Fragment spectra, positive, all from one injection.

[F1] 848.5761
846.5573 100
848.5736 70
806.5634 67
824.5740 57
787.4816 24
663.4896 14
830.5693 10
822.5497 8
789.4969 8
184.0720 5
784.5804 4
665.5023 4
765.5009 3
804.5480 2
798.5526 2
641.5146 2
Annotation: Tentative composition C46H84NNaO9P+. Retention time: 5.1 min.

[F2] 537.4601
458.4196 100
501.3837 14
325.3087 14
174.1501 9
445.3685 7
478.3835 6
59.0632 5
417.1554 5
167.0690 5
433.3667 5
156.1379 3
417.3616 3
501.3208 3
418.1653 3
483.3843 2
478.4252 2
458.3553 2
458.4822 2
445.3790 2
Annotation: Ranked ion formulas (unconfirmed): C32H61N2O4+ (52% of fragment height). Assuming C32H61N2O4+: main product ions: 458.4196 C27H56NO4+, 445.3685 C29H49O3+, 433.3667 C28H49O3+, 325.3087 C21H41O2+, 167.0690 C9H11O3+. Retention time: 5.2 min.

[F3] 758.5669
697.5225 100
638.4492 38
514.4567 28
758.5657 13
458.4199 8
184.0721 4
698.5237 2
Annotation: Tentative composition C42H81NO8P+. This scan alone may not settle the call. Retention time: 5.2 min.

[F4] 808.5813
697.5212 100 C43H72NO4P+•
808.5824 63 C46H83NO8P+ (precursor)
638.4468 31
758.5644 27 C42H81NO8P+ (C4H2 lost)
514.4558 21
790.5704 21 C46H81NO7P+ (H2O lost)
184.0721 20 C5H15NO4P+
458.4196 7 C27H56NO4+
698.5242 4
749.5068 2
Annotation: Likely formula C46H82NO8P ([M+H]+, ion C46H83NO8P+). Likely class: Glycerophospholipids. This scan alone may not settle the call. Retention time: 5.2 min.

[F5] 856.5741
808.5803 100 C42H82NO13+ (C2HNa lost)
697.5208 84
856.5704 36 C44H83NNaO13+ (precursor)
790.5721 31
638.4480 24 C32H64NO11+
758.5640 24 C38H80NO13+ (C6H3Na lost)
184.0726 24
514.4572 14 C32H61NNaO2+
749.5086 7
798.5615 6
458.4172 5 C27H56NO4+
698.5256 5
780.5542 4
797.5019 2
625.5035 2
625.5324 2
Annotation: Tentatively the lipid Hex2Cer 32:1;O2 (C44H83NO13, [M+Na]+). Another ion of the same compound would help confirm this. Retention time: 5.2 min.

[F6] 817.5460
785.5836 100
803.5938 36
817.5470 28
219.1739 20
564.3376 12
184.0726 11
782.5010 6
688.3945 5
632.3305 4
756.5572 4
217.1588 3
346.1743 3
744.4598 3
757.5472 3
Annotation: Tentative composition C48H73N4O7+. This scan alone may not settle the call. Some main peaks are unassigned, so the spectrum may be mixed. Retention time: 5.2 min.

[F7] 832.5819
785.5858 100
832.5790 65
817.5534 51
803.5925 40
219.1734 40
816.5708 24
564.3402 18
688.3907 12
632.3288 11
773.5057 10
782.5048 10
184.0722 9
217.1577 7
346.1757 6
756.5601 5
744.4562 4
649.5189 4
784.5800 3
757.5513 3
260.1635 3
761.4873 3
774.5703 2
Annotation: Tentative composition C48H83NO8P+. Retention time: 5.2 min.

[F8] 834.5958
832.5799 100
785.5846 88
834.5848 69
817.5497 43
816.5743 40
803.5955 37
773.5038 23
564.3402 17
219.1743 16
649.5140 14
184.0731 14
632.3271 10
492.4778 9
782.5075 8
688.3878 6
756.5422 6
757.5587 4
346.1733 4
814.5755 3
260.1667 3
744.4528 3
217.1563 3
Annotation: Composition C44H84NO13+; not identified further. This scan alone may not settle the call. Retention time: 5.2 min.

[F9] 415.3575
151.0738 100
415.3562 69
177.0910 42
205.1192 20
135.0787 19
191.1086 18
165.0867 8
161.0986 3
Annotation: Tentative composition C28H47O2+. This scan alone may not settle the call. Some main peaks are unassigned, so the spectrum may be mixed. Retention time: 5.3 min.

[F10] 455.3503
151.0745 100 C9H11O2+
455.3477 64 C30H47O3+ (precursor)
415.3594 49
205.1230 32 C13H17O2+
191.1081 21
177.0912 14 C11H13O2+
131.0845 11 C10H11+
415.2728 11
387.3292 4
165.0854 4
219.1404 3
Annotation: Tentative composition C30H47O3+. Retention time: 5.3 min.
Ranked candidates for C30H46O3 [M+H]+: CC(=CCCC(C)=CCCC(C)(O)CCc1c(C)c(O)c(C)c(C)c1O)CCC=C1CCC1: 0.07; CC(C)C1=C2C3CCC4C5(C)CCC(O)C(C)(C)C5CCC4(C)C3(C)CCC2(C)C(=O)C1=O: 0.04; CCC(=CCCC(C)=CCCC(C)=CCCC1(C)CCc2c(C)c(O)c(C)c(C)c2O1)CO: 0.03; other: 0.86

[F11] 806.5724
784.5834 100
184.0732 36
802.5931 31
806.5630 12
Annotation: Tentative composition C46H81NO8P+. This scan alone may not settle the call. Some main peaks are unassigned, so the spectrum may be mixed. Retention time: 5.3 min.

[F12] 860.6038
834.5940 100 C44H84NO13+ (C2H2 lost)
852.6041 80
808.5781 38 C42H82NO13+ (C4H4 lost)
860.6073 27 C46H86NO13+ (precursor)
826.5898 22
184.0729 19 C9H12O4+•
842.5961 9 C46H84NO12+ (H2O lost)
518.4893 9 C34H64NO2+
784.5820 8
802.5920 7
852.5078 7
262.2526 2
536.4999 2
Annotation: Likely the lipid Hex2Cer 34:2;O2 (C46H85NO13, [M+H]+). This scan alone may not settle the call. Retention time: 5.4 min.

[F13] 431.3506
431.3510 100 C28H47O3+ (precursor)
167.0696 18 C9H11O3+
366.3721 12
151.0744 4 C9H11O2+
207.1007 3 C12H15O3+
413.3400 2 C28H45O2+ (H2O lost)
193.0854 2 C11H13O3+
349.3449 2 C24H45O+ (C4H2O2 lost)
165.0900 2 C10H13O2+
165.0541 2 C9H9O3+
221.1172 2 C13H17O3+
403.3561 1 C27H47O2+ (CO lost)
189.0910 1 C12H13O2+
203.1054 1 C13H15O2+
179.0703 1 C10H11O3+
217.1222 1 C14H17O2+
137.0596 1 C8H9O2+
177.0907 1 C11H13O2+
331.3355 1 C24H43+ (C4H4O3 lost)
181.0851 1 C10H13O3+
235.1310 1 C14H19O3+ (C14H28 lost)
175.0743 1 C11H11O2+
Annotation: Likely formula C28H46O3 ([M+H]+, ion C28H47O3+). Retention time: 5.4 min.
Ranked candidates for C28H46O3 [M+H]+: CC(=CCC1=C(O)C(C)=C(C)C(=O)C1=O)CCCC(C)CCCC(C)CCCC(C)C: 0.25; CC1=C(C)C2=C(CCC(C)(CCCC(C)CCCC(C)CCCC(C)C)O2)C(=O)C1=O: 0.19; 2-hexadecyl-2,7,8-trimethyl-3,4-dihydrochromene-5,6-dione, CCCCCCCCCCCCCCCCC1(C)CCC2=C(O1)C(C)=C(C)C(=O)C2=O: 0.03; other: 0.53

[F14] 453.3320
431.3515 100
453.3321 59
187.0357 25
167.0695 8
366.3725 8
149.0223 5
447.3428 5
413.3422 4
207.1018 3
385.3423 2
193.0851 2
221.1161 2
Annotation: Tentative composition C28H46NaO3+. Another ion of the same compound would help confirm this. Some main peaks are unassigned, so the spectrum may be mixed. Retention time: 5.4 min.

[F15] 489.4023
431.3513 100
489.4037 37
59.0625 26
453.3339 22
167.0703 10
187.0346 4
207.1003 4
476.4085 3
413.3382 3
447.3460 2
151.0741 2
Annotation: Ranked ion formulas (unconfirmed): C30H53N2O3+ (60% of fragment height). Retention time: 5.4 min.

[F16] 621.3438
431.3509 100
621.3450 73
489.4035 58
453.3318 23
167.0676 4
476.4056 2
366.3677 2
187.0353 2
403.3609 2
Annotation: Reads as siloxane background ion. This scan alone may not settle the call. Retention time: 5.4 min.

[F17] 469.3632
469.3644 100 C29H50NaO3+ (precursor)
429.3713 96
165.0902 23 C10H13O2+
163.1108 5 C11H15O+
205.1212 4 C13H17O2+
177.0909 4
191.1061 3
219.1366 3
411.3624 2
401.3391 2
149.0956 2
Annotation: Likely formula C29H50O3 ([M+Na]+, ion C29H50NaO3+). Retention time: 5.5 min.
Ranked candidates for C29H50O3 [M+Na]+: Cc1c(O)c(C)c2c(c1CO)OC(C)(CCCC(C)CCCC(C)CCCC(C)C)CC2: 0.15; 13-hydroxy-alpha-tocopherol, Cc1c(C)c2c(c(C)c1O)CCC(C)(CCCC(C)CCCC(C)CCCC(C)CO)O2: 0.10; Tocopherylquinone, CC1=C(C)C(=O)C(CCC(C)(O)CCCC(C)CCCC(C)CCCC(C)C)=C(C)C1=O: 0.09; Cc1c(C)c2c(c(C)c1O)CCC(C)(CCCC(C)CCCC(C)CCCC(C)(C)O)O2: 0.07; other: 0.59

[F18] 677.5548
469.3641 100 C24H54O6P+
429.3709 52
677.5568 25 C37H78N2O6P+ (precursor)
184.0726 16 C5H15NO4P+
165.0899 4
617.1755 3
Annotation: Likely the lipid SM 32:0;O2 (C37H77N2O6P, [M+H]+). This scan alone may not settle the call. Retention time: 5.5 min.

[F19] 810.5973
810.5978 100 C46H85NO8P+ (precursor)
801.5654 76
792.5875 66 C46H83NO7P+ (H2O lost)
184.0729 32 C5H15NO4P+
219.1741 21 C15H23O+
778.5349 8
784.5244 6
754.5342 3
783.5723 2
778.2278 2
Annotation: Tentative composition C46H85NO8P+. Likely class: Glycerophospholipids. Retention time: 5.5 min.

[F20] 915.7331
613.5166 100
469.3638 84
810.5986 71
792.5856 57
915.7252 25
801.5677 21
890.5734 19
873.5452 11
327.2909 5 C20H39O3+
184.0717 3
890.6451 3
828.5986 2
Annotation: Tentative composition C58H100NaO6+. Another ion of the same compound would help confirm this. Retention time: 5.6 min.

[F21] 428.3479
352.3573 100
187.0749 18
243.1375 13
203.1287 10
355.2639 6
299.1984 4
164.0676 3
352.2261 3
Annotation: Ranked ion formulas (unconfirmed): C28H46NO2+ (72% of fragment height). Retention time: 5.6 min.

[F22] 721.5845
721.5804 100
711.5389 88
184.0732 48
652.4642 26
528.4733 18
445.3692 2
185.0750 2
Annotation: Tentative composition C39H82N2O7P+. This scan alone may not settle the call. Retention time: 5.7 min.

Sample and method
Organism: Homo sapiens
Sample metadata: material: plasma
Study: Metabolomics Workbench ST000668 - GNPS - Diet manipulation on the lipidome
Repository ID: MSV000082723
